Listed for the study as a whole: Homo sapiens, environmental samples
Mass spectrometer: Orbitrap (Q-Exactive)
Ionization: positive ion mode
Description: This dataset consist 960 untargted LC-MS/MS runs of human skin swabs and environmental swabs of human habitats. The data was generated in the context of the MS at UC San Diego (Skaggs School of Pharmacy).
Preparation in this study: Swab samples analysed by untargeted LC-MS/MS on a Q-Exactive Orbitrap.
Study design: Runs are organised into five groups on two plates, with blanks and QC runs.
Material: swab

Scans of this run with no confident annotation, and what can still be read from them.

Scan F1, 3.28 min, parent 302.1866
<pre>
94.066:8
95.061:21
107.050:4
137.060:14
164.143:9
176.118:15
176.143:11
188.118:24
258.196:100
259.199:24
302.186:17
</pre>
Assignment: Precursor loses CO2 to 258.196. Candidate ion formulas, none certain: C17H24N3O2+ (78% of fragment height). The first would be C17H23N3O2 as [M+H]+. Assuming C17H24N3O2+: fragment formulas: 258.196 C16H24N3+, 188.118 C11H14N3+, 176.143 C12H18N+, 176.118 C10H14N3+, 164.143 C11H18N+, 137.060 C8H9O2+, 107.050 C7H7O+, 95.061 C5H7N2+, 94.066 C6H8N+. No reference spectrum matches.

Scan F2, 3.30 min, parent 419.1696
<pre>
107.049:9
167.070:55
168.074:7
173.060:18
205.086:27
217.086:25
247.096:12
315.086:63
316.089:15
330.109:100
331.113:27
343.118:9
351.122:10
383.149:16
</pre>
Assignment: [M+H]+ of C22H26O8; probably syringaresinol, COc1cc(C2OCC3C(c4cc(OC)c(O)c(OC)c4)OCC23)cc(OC)c1O or a near isomer.
Peak formulas, by exact mass: 383.149 = C22H23O6+ (loss of 2 H2O); 351.122 = C21H19O5+ (loss of CH8O3); 343.118 = C19H19O6+ (loss of C3H8O2); 330.109 = C18H18O6+•; 315.086 = C17H15O6+; 247.096 = C14H15O4+; 217.086 = C13H13O3+; 205.086 = C12H13O3+; 173.060 = C11H9O2+; 167.070 = C9H11O3+; 107.049 = C7H7O+
Candidates for C22H26O8 [M+H]+, with the chance of each: 0.33 syringaresinol, COc1cc(C2OCC3C(c4cc(OC)c(O)c(OC)c4)OCC23)cc(OC)c1O; 0.67 not listed

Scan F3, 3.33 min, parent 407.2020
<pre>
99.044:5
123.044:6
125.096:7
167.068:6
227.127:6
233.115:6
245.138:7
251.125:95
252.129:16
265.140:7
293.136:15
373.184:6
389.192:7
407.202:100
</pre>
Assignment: Tentative composition C20H32NaO7+. This scan alone may not settle the call.
Peak formulas, by exact mass: 407.202 = C20H32NaO7+ (precursor); 293.136 = C14H22NaO5+; 265.140 = C13H22NaO4+; 251.125 = C12H20NaO4+; 245.138 = C12H21O5+; 233.115 = C12H18NaO3+; 227.127 = C12H19O4+; 167.068 = C7H12NaO3+; 123.044 = C7H7O2+; 99.044 = C5H7O2+

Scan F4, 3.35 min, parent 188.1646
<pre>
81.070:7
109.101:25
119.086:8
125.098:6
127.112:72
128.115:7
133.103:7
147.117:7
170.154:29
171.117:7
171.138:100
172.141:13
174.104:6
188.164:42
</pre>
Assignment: Ion C10H22NO2+, likely [M+H]+ of C10H21NO2; structure open. Class: Organonitrogen compounds.
Peak formulas, by exact mass: 188.164 = C10H22NO2+ (precursor); 171.138 = C10H19O2+ (loss of NH3); 170.154 = C10H20NO+ (loss of H2O); 127.112 = C8H15O+ (loss of C2H7NO); 109.101 = C8H13+ (loss of C2H9NO2); 81.070 = C6H9+
Candidates for C10H21NO2 [M+H]+, with the chance of each: 0.35 NAE 8:0, CCCCCCCC(=O)NCCO; 0.04 2-aminoethyl octanoate, CCCCCCCC(=O)OCCN (in silico); 0.61 not listed

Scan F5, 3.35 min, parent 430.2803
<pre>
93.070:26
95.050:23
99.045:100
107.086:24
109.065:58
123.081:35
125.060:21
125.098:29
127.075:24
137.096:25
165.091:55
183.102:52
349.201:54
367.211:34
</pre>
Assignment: Ion C22H40NO7+, likely [M+NH4]+ of C22H36O7; structure open. This scan alone may not settle the call.
Peak formulas, by exact mass: 367.211 = C20H31O6+ (loss of C2H9NO); 349.201 = C20H29O5+ (loss of C2H11NO2); 183.102 = C10H15O3+; 165.091 = C10H13O2+; 137.096 = C9H13O+; 127.075 = C7H11O2+; 125.060 = C7H9O2+; 109.065 = C7H9O+; 107.086 = C8H11+; 99.045 = C5H7O2+; 95.050 = C6H7O+; 93.070 = C7H9+

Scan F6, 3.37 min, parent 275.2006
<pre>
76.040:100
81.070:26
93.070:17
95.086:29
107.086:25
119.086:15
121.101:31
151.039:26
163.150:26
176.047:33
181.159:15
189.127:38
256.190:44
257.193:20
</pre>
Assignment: Composition C18H27O2+; not identified further.
Peak formulas, by exact mass: 189.127 = C13H17O+ (loss of C5H10O); 181.159 = C12H21O+ (loss of C6H6O); 119.086 = C9H11+; 107.086 = C8H11+; 95.086 = C7H11+; 93.070 = C7H9+; 81.070 = C6H9+

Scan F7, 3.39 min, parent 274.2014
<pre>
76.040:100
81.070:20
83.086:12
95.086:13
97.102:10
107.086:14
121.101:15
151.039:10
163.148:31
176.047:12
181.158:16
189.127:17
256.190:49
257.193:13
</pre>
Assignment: [M+H]+ of C14H27NO4; a weak lead is 3-hydroxylauroyl glycine, CCCCCCCCCC(O)CC(=O)NCC(=O)O or something close to it. The candidate was generated in silico. Class: Carboxylic acids and derivatives.
Peak formulas, by exact mass: 256.190 = C14H26NO3+ (loss of H2O); 189.127 = C13H17O+ (loss of CH11NO3); 181.158 = C12H21O+ (loss of C2H7NO3); 163.148 = C12H19+; 107.086 = C8H11+; 97.102 = C7H13+; 95.086 = C7H11+; 83.086 = C6H11+; 81.070 = C6H9+; 76.040 = C2H6NO2+
Candidates for C14H27NO4 [M+H]+, with the chance of each: 0.53 3-hydroxylauroyl glycine, CCCCCCCCCC(O)CC(=O)NCC(=O)O (in silico); 0.03 CCCCCCCCC(O)CCC(=O)NCC(=O)O (in silico); 0.44 not listed

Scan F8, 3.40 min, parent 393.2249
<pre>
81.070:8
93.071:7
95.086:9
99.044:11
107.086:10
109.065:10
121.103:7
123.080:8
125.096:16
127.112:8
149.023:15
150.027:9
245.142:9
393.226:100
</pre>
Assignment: Ion C20H34NaO6+, likely [M+Na]+ of C20H34O6; structure open. This scan alone may not settle the call.
Peak formulas, by exact mass: 393.226 = C20H34NaO6+ (precursor); 149.023 = C8H5O3+; 127.112 = C8H15O+; 109.065 = C7H9O+; 107.086 = C8H11+; 99.044 = C5H7O2+; 95.086 = C7H11+; 81.070 = C6H9+
